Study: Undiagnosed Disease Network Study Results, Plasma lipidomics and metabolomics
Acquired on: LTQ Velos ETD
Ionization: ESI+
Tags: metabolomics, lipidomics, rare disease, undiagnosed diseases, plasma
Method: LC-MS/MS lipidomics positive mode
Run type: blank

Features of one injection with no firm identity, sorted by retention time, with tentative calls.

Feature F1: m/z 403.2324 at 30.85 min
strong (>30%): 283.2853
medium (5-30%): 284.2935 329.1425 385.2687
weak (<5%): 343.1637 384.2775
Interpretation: Best ion formula, uncertain: C20H35O8+. This scan alone may not settle the call. Much of the strong signal is not assigned to this ion.

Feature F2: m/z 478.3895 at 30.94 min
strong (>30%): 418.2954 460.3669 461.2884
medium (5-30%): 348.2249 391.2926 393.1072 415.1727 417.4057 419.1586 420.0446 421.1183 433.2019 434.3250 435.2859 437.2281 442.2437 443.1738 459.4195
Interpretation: Best ion formula, uncertain: C29H52NO4+. Much of the strong signal is not assigned to this ion.

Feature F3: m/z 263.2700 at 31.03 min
strong (>30%): 132.1387 [C7H18NO+]
medium (5-30%): 104.9925
Interpretation: Best ion formula, uncertain: C14H35N2O2+. Confidence 0.74.

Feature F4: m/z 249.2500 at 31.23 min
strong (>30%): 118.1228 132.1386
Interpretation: No confident match or formula.

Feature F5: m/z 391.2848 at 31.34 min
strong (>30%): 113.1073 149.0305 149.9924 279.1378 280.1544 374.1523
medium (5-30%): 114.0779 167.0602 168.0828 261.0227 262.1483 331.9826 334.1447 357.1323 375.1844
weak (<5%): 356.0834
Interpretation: Best ion formula, uncertain: C24H39O4+. This scan alone may not settle the call. Much of the strong signal is not assigned to this ion.

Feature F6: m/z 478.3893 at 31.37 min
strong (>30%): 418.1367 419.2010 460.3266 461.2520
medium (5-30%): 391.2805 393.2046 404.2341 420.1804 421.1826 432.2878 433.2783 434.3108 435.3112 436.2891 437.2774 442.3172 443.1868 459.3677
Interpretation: Best ion formula, uncertain: C29H52NO4+. This scan alone may not settle the call. Much of the strong signal is not assigned to this ion.

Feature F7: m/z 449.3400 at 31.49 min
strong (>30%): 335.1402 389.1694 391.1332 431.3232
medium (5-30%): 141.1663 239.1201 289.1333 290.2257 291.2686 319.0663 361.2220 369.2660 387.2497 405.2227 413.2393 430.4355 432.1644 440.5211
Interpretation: Best ion formula, uncertain: C26H45N2O4+. This scan alone may not settle the call.

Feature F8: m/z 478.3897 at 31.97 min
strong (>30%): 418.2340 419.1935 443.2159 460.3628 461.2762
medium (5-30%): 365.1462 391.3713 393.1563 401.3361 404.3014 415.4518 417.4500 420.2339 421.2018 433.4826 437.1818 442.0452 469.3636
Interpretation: Best ion formula, uncertain: C29H52NO4+. This scan alone may not settle the call. Much of the strong signal is not assigned to this ion.

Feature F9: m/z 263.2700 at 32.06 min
strong (>30%): 132.1385 [C7H18NO+]
medium (5-30%): 104.9924
Interpretation: Best ion formula, uncertain: C14H35N2O2+. Confidence 0.74.

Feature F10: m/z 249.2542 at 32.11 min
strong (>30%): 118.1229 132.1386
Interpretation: Low-mass fragments fit 132.1386 C7H18NO+, 118.1229 C6H16NO+.

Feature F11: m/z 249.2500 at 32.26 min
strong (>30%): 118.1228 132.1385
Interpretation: Unassigned.

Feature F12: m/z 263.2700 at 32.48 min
strong (>30%): 132.1386 [C7H18NO+]
medium (5-30%): 104.9924
Interpretation: Best ion formula, uncertain: C14H35N2O2+. Confidence 0.74.

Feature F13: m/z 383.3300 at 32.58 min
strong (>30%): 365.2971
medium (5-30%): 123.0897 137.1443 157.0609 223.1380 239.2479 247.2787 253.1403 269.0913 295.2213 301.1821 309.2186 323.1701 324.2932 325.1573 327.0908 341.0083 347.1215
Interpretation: Best ion formula, uncertain: C27H43O+. This scan alone may not settle the call.

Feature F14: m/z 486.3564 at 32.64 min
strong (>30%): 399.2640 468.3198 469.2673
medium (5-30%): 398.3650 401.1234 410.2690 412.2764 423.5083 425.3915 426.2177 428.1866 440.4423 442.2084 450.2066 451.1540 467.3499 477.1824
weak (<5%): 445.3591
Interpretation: Best ion formula, uncertain: C30H48NO4+. This scan alone may not settle the call.

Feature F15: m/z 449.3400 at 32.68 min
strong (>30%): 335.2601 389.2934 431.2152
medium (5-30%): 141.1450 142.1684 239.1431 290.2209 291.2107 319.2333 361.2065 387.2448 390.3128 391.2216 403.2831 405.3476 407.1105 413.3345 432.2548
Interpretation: Best ion formula, uncertain: C26H45N2O4+. This scan alone may not settle the call.
